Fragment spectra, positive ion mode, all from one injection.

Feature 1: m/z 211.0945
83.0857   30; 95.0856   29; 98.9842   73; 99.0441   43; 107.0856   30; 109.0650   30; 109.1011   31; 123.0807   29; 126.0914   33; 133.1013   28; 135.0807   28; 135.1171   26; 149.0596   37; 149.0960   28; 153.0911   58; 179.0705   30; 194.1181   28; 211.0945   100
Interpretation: Small ions: 149.0960 C10H13O+, 109.1011 C8H13+, 99.0441 C5H7O2+, 95.0856 C7H11+, 83.0857 C6H11+. RT 184 s.

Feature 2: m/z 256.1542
93.0700   23 "C7H9+ (C6H13NO4 lost)"; 95.0492   25 "C6H7O+ (C7H15NO3 lost)"; 95.0856   60 "C7H11+ (C6H11NO4 lost)"; 99.0441   24 "C5H7O2+ (C8H15NO2 lost)"; 101.0599   31 "C5H9O2+ (C8H13NO2 lost)"; 109.1014   31 "C8H13+ (C5H9NO4 lost)"; 111.0806   22 "C7H11O+ (C6H11NO3 lost)"; 121.1015   27 "C9H13+ (C4H9NO4 lost)"; 137.0964   21 "C9H13O+ (C4H9NO3 lost)"; 149.0599   100; 163.1119   20 "C11H15O+ (C2H7NO3 lost)"; 179.1068   43 "C11H15O2+ (C2H7NO2 lost)"; 181.1224   34 "C11H17O2+ (C2H5NO2 lost)"; 183.1019   59 "C10H15O3+ (C3H7NO lost)"; 221.1173   36 "C13H17O3+ (H2O + NH3 lost)"; 223.1330   35; 239.1276   33 "C13H19O4+ (NH3 lost)"; 241.1429   26
Interpretation: C13H22NO4+; most likely C13H18O4 as [M+NH4]+. No structure assigned. Likely class: Benzene and substituted derivatives. RT 190 s.
Chance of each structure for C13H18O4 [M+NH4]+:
  0.22 2-(2-ethoxyethoxy)ethyl benzoate, CCOCCOCCOC(=O)c1ccccc1
  0.78 none of these

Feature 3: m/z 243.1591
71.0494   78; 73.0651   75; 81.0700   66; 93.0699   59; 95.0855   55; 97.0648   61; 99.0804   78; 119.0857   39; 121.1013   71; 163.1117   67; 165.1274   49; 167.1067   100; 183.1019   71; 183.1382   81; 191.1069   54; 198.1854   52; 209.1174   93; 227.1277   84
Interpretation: Precursor loses C2H4O2 to 183.1382. Small ions: 165.1274 C11H17O+, 121.1013 C9H13+, 99.0804 C6H11O+, 97.0648 C6H9O+, 95.0855 C7H11+, 93.0699 C7H9+, 81.0700 C6H9+, 73.0651 C4H9O+, 71.0494 C4H7O+. RT 184 s.

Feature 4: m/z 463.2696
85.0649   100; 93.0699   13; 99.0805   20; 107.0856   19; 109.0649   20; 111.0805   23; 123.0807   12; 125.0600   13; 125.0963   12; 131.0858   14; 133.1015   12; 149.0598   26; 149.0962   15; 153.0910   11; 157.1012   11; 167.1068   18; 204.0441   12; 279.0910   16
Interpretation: Tentative formulas, best first: C26H39O7+ 0.65. If C26H39O7+: peaks explained: 167.1068 C10H15O2+, 157.1012 C12H13+, 153.0910 C9H13O2+, 149.0962 C10H13O+, 149.0598 C9H9O2+, 133.1015 C10H13+, 131.0858 C10H11+, 125.0963 C8H13O+, 125.0600 C7H9O2+, 123.0807 C8H11O+, 111.0805 C7H11O+, 109.0649 C7H9O+, 107.0856 C8H11+, 99.0805 C6H11O+, 93.0699 C7H9+, 85.0649 C5H9O+. RT 191 s.

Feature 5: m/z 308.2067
71.0858   35 "C5H11+"; 83.0856   51 "C6H11+"; 95.0491   33 "C6H7O+"; 95.0855   72 "C7H11+"; 99.0441   71 "C5H7O2+"; 100.0757   34; 109.0649   47 "C7H9O+ (C7H21NO5 lost)"; 113.0961   41 "C7H13O+ (C7H17NO5 lost)"; 121.1014   33 "C9H13+ (C5H17NO6 lost)"; 123.0444   43 "C7H7O2+ (C7H23NO4 lost)"; 123.0805   47 "C8H11O+ (C6H19NO5 lost)"; 125.0963   45 "C8H13O+ (C6H17NO5 lost)"; 126.0915   100; 164.0703   33 "C9H10NO2+ (C5H20O4 lost)"; 166.0863   43 "C9H12NO2+ (C5H18O4 lost)"; 205.1225   35 "C13H17O2+ (CH13NO4 lost)"; 291.1712   67; 291.1942   38
Interpretation: Tentative composition C14H30NO6+. RT 176 s.

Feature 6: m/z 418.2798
95.0855   14 "C7H11+"; 99.0440   15 "C5H7O2+"; 109.1013   61 "C8H13+"; 119.0857   40 "C9H11+"; 121.1012   10 "C9H13+"; 123.0806   14 "C8H11O+"; 133.1014   15 "C10H13+"; 135.1170   100 "C10H15+"; 136.1205   12; 137.0963   12 "C9H13O+"; 167.0703   23 "C9H11O3+"; 175.1483   61 "C13H19+"; 181.0498   12 "C9H9O4+"; 193.1591   84 "C13H21O+"; 205.0862   13 "C12H13O3+"; 211.1694   97 "C13H23O2+"; 212.1730   17; 330.1097   14
Interpretation: C21H40NO7+; most likely C21H36O7 as [M+NH4]+. No structure assigned. RT 179 s.

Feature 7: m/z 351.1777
59.0496   5 "C3H7O+"; 93.0699   7 "C7H9+"; 95.0856   5 "C7H11+"; 99.0441   10 "C5H7O2+"; 107.0855   6 "C8H11+"; 109.0650   5 "C7H9O+"; 125.0963   5 "C8H13O+"; 133.1014   8 "C10H13+"; 149.0961   6 "C10H13O+"; 159.0915   11; 183.1022   6 "C10H15O3+ (C7H13NaO3 lost)"; 196.0973   11; 251.1795   5; 269.1899   11; 287.2009   7; 315.1954   6; 333.2054   5; 351.1779   100 "precursor"
Interpretation: C17H28NaO6+; most likely C17H28O6 as [M+Na]+. No structure assigned. A better scan would help confirm this. RT 177 s.

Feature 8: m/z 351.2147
59.0495   8 "C3H7O+"; 85.0647   7 "C5H9O+"; 93.0698   6 "C7H9+"; 95.0854   8 "C7H11+"; 99.0441   13 "C5H7O2+"; 107.0854   8 "C8H11+"; 109.0648   8 "C7H9O+"; 123.0804   7 "C8H11O+"; 125.0599   6 "C7H9O2+"; 125.0964   10 "C8H13O+"; 135.0804   6 "C9H11O+"; 137.0961   7 "C9H13O+"; 149.0961   6 "C10H13O+"; 165.0909   7 "C10H13O2+ (C8H19NaO3 lost)"; 183.1021   11 "C10H15O3+ (C8H17NaO2 lost)"; 293.1741   8; 333.2039   7 "C18H30NaO4+ (H2O lost)"; 351.2136   100 "precursor"
Interpretation: Tentative composition C18H32NaO5+. A better scan would help confirm this. RT 180 s.

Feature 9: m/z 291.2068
81.0700   2; 109.0649   2; 122.0966   3; 132.0811   3; 134.0966   4; 152.1070   8 "C9H14NO+ (C8H13NO lost)"; 160.0756   4; 170.1176   100 "C9H16NO2+ (C8H11N lost)"; 171.1210   9; 178.0864   48 "C10H12NO2+ (C7H15N lost)"; 179.0898   6; 197.1176   3; 210.1490   10 "C12H20NO2+ (C5H7N lost)"; 274.1799   3; 291.2071   2 "precursor"
Interpretation: Tentative composition C17H27N2O2+. RT 180 s.

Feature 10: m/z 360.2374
59.0496   62 "C3H7O+"; 81.0700   43 "C6H9+"; 93.0699   37 "C7H9+"; 95.0491   46 "C6H7O+"; 97.0649   43 "C6H9O+"; 99.0441   100 "C5H7O2+"; 107.0856   40 "C8H11+"; 109.0649   47 "C7H9O+"; 123.0806   56 "C8H11O+"; 125.0963   45 "C8H13O+"; 127.0756   53 "C7H11O2+"; 137.0964   37 "C9H13O+"; 153.0911   44 "C9H13O2+"; 165.0911   46 "C10H13O2+ (C8H21NO4 lost)"; 183.1019   64 "C10H15O3+ (C8H19NO3 lost)"; 307.1542   48; 307.1905   58 "C18H27O4+ (2 H2O + NH3 lost)"; 325.1645   82
Interpretation: C18H34NO6+; most likely C18H30O6 as [M+NH4]+. No structure assigned. RT 182 s.

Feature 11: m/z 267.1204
69.0338   6 "C4H5O+ (C8H15NaO4 lost)"; 99.0441   16 "C5H7O2+ (C7H13NaO3 lost)"; 109.0649   3 "C7H9O+ (C5H11NaO4 lost)"; 123.0806   5 "C8H11O+ (C4H9NaO4 lost)"; 125.0599   4 "C7H9O2+ (C5H11NaO3 lost)"; 125.0964   3 "C8H13O+ (C4H7NaO4 lost)"; 149.0962   5 "C10H13O+ (C2H7NaO4 lost)"; 163.1117   3 "C11H15O+ (CH5NaO4 lost)"; 167.1067   3 "C10H15O2+ (C2H5NaO3 lost)"; 171.1167   3; 189.1276   5; 191.1068   5 "C12H15O2+ (H5NaO3 lost)"; 207.1384   3; 209.1173   15 "C12H17O3+ (H3NaO2 lost)"; 231.1379   6; 249.1483   11; 249.1960   5; 267.1202   100 "precursor"
Interpretation: C12H20NaO5+; most likely C12H20O5 as [M+Na]+. No structure assigned. RT 187 s.

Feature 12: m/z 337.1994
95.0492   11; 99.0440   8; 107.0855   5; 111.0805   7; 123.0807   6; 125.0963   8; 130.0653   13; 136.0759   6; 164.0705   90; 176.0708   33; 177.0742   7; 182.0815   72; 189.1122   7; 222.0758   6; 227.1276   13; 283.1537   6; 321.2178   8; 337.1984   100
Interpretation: Small ions: 136.0759 C8H10NO+, 130.0653 C9H8N+, 125.0963 C8H13O+, 123.0807 C8H11O+, 111.0805 C7H11O+, 107.0855 C8H11+, 99.0440 C5H7O2+, 95.0492 C6H7O+. RT 189 s.

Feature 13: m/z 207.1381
84.9598   100; 93.0699   30 "C7H9+ (C6H10O2 lost)"; 95.0491   36 "C6H7O+ (C7H12O lost)"; 99.0441   38 "C5H7O2+ (C8H12 lost)"; 107.0856   35 "C8H11+ (C5H8O2 lost)"; 119.0858   21 "C9H11+ (C4H8O2 lost)"; 121.0650   19 "C8H9O+ (C5H10O lost)"; 121.1013   25 "C9H13+ (C4H6O2 lost)"; 123.0805   18 "C8H11O+ (C5H8O lost)"; 125.9864   29; 131.0857   17 "C10H11+ (C3H8O2 lost)"; 133.1013   41 "C10H13+ (C3H6O2 lost)"; 137.0964   19 "C9H13O+ (C4H6O lost)"; 143.9971   32; 149.0598   21 "C9H9O2+ (C4H10 lost)"; 149.0962   85 "C10H13O+ (C3H6O lost)"; 163.1119   24 "C11H15O+ (C2H4O lost)"; 207.1381   55 "precursor"
Interpretation: Composition C13H19O2+; not identified further. RT 179 s.

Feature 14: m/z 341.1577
95.0490   5 "C6H7O+"; 99.0441   11 "C5H7O2+"; 107.0857   5 "C8H11+"; 111.0806   6 "C7H11O+"; 123.0806   7 "C8H11O+"; 125.0963   5 "C8H13O+"; 139.0757   4 "C8H11O2+"; 141.0548   4 "C7H9O3+"; 151.0755   5 "C9H11O2+ (C6H15NaO5 lost)"; 164.0707   4; 165.0910   6 "C10H13O2+ (C5H13NaO5 lost)"; 167.0702   4 "C9H11O3+ (C6H15NaO4 lost)"; 169.0496   36 "C8H9O4+ (C7H17NaO3 lost)"; 170.0577   25 "C8H10O4+•"; 267.1569   9 "C13H24NaO4+ (C2H2O3 lost)"; 289.1432   6; 307.1534   5; 341.1571   100 "precursor"
Interpretation: Tentative composition C15H26NaO7+. The call may need more than this one scan. RT 186 s.

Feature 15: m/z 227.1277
55.0547   9 "C4H7+ (C8H12O4 lost)"; 67.0545   14 "C5H7+ (C7H12O4 lost)"; 83.0856   8 "C6H11+ (C6H8O4 lost)"; 93.0699   8 "C7H9+ (C5H10O4 lost)"; 97.1012   33 "C7H13+ (C5H6O4 lost)"; 99.0440   9 "C5H7O2+ (C7H12O2 lost)"; 107.0855   16 "C8H11+ (C4H8O4 lost)"; 109.1012   33 "C8H13+ (C4H6O4 lost)"; 123.0805   15 "C8H11O+ (C4H8O3 lost)"; 125.0962   55 "C8H13O+ (C4H6O3 lost)"; 127.1119   12 "C8H15O+ (C4H4O3 lost)"; 133.1013   8 "C10H13+ (C2H6O4 lost)"; 135.0806   9 "C9H11O+ (C3H8O3 lost)"; 151.1118   17 "C10H15O+ (C2H4O3 lost)"; 171.1015   10 "C9H15O3+ (C3H4O lost)"; 189.1123   20 "C9H17O4+ (C3H2 lost)"; 209.1537   14; 227.1276   100 "precursor"
Interpretation: C12H19O4+; most likely C12H18O4 as [M+H]+. No structure assigned. RT 176 s.

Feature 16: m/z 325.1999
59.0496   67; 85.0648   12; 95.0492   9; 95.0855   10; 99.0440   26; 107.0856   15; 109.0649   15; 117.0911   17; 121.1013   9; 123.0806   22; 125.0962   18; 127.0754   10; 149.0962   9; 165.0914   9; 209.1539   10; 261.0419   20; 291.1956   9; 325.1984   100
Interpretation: Tentative formulas, best first: C18H29O5+ 0.79. If C18H29O5+: assigned ions: 209.1539 C13H21O2+, 165.0914 C10H13O2+, 149.0962 C10H13O+, 127.0754 C7H11O2+, 125.0962 C8H13O+, 123.0806 C8H11O+, 121.1013 C9H13+, 117.0911 C6H13O2+, 109.0649 C7H9O+, 107.0856 C8H11+, 99.0440 C5H7O2+, 95.0855 C7H11+, 95.0492 C6H7O+, 85.0648 C5H9O+, 59.0496 C3H7O+. RT 186 s.

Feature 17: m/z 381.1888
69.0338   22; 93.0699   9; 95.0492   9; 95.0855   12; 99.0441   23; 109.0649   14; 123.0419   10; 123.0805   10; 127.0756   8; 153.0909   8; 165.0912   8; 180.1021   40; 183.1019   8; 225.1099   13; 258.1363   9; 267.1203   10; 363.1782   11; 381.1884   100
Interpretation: Precursor loses H2O to 363.1782. Small ions: 165.0912 C10H13O2+, 127.0756 C7H11O2+, 123.0805 C8H11O+, 109.0649 C7H9O+, 99.0441 C5H7O2+, 95.0855 C7H11+, 95.0492 C6H7O+, 93.0699 C7H9+, 69.0338 C4H5O+. RT 183 s.

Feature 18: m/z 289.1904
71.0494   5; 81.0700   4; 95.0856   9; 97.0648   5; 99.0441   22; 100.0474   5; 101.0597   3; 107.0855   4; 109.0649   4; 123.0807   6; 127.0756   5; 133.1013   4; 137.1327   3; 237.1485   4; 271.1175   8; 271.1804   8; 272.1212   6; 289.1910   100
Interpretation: Tentative formulas, best first: C17H25N2O2+ 0.78. Top candidate: [M+H]+ of C17H24N2O2. If C17H25N2O2+: fragment formulas: 271.1804 C17H23N2O+, 137.1327 C10H17+, 133.1013 C10H13+, 127.0756 C7H11O2+, 123.0807 C8H11O+, 109.0649 C7H9O+, 107.0855 C8H11+, 101.0597 C5H9O2+, 99.0441 C5H7O2+, 97.0648 C6H9O+, 95.0856 C7H11+, 81.0700 C6H9+, 71.0494 C4H7O+. Precursor loses H2O to 271.1804. RT 192 s.

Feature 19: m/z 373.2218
69.0701   6 "C5H9+"; 95.0855   16 "C7H11+"; 107.0856   10 "C8H11+"; 109.1013   67 "C8H13+"; 119.0857   42 "C9H11+"; 121.1013   10 "C9H13+"; 123.0805   9 "C8H11O+"; 133.1014   17 "C10H13+"; 135.1170   100 "C10H15+"; 136.1205   11; 137.0964   11 "C9H13O+"; 151.1482   9 "C11H19+"; 175.1483   56 "C13H19+ (C6H14O7 lost)"; 176.1516   9; 193.1590   68 "C13H21O+ (C6H12O6 lost)"; 194.1624   10; 211.1694   46 "C13H23O2+ (C6H10O5 lost)"; 212.1727   7
Interpretation: C19H33O7+; most likely C19H32O7 as [M+H]+. No structure assigned. Likely class: Fatty Acyls. RT 179 s.
Chance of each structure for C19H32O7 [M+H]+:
  0.12 CC1=CC(=O)CC(C)(C)C1CCC(C)OC1OC(CO)C(O)C(O)C1O
  0.88 none of these

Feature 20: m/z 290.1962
81.0700   4 "C6H9+"; 95.0856   4; 99.0441   10 "C5H7O2+ (C9H21NO3 lost)"; 109.0649   5 "C7H9O+ (C7H19NO4 lost)"; 109.1013   4; 122.0966   4; 123.0806   4 "C8H11O+ (C6H17NO4 lost)"; 125.0961   3; 134.0967   4; 137.0963   4 "C9H13O+ (C5H15NO4 lost)"; 152.1071   9 "C9H14NO+ (C5H14O4 lost)"; 160.0756   4; 170.1176   100 "C9H16NO2+ (C5H12O3 lost)"; 171.1212   7; 178.0864   50; 210.1490   12 "C12H20NO2+ (C2H8O3 lost)"; 257.1386   4; 274.1798   3
Interpretation: Tentative composition C14H28NO5+. RT 187 s.

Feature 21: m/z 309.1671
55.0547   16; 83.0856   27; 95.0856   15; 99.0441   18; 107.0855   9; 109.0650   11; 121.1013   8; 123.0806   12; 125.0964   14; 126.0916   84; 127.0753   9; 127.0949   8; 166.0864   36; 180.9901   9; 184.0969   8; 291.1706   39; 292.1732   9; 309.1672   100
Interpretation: Tentative composition C15H26NaO5+. May be an in-source fragment. RT 180 s.

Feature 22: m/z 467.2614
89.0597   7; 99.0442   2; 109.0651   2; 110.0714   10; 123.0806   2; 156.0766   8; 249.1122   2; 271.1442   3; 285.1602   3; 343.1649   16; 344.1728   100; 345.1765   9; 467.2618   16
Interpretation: Tentative composition C23H40NaO8+. The call may need more than this one scan. Much of the strong signal is not assigned to this ion. RT 190 s.

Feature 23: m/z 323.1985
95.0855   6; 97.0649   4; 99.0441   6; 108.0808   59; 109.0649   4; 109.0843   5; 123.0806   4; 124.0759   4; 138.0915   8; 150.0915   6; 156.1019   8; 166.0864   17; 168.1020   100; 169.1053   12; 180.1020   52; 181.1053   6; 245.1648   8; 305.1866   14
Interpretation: Small ions: 166.0864 C9H12NO2+, 156.1019 C8H14NO2+, 150.0915 C9H12NO+, 138.0915 C8H12NO+, 108.0808 C7H10N+, 99.0441 C5H7O2+, 95.0855 C7H11+. RT 188 s.

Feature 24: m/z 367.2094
93.0699   3 "C7H9+"; 95.0491   4 "C6H7O+"; 95.0854   5 "C7H11+"; 99.0441   9 "C5H7O2+"; 99.0804   4 "C6H11O+"; 107.0855   4 "C8H11+"; 109.0649   6 "C7H9O+"; 111.0806   5 "C7H11O+"; 121.1013   4 "C9H13+"; 123.0806   6 "C8H11O+"; 125.0963   4 "C8H13O+"; 135.0807   3 "C9H11O+"; 153.0911   4 "C9H13O2+"; 165.0911   4 "C10H13O2+"; 168.1021   7; 183.1016   4 "C10H15O3+ (C8H17NaO3 lost)"; 349.1995   6 "C18H30NaO5+ (H2O lost)"; 367.2090   100 "precursor"
Interpretation: Tentative composition C18H32NaO6+. RT 186 s.

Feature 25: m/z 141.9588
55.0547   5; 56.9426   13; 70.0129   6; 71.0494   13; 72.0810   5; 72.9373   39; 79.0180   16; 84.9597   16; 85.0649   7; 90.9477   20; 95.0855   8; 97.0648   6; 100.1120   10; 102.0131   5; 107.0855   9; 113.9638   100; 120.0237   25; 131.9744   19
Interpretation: Reads as inorganic or metal-containing ion. RT 190 s.
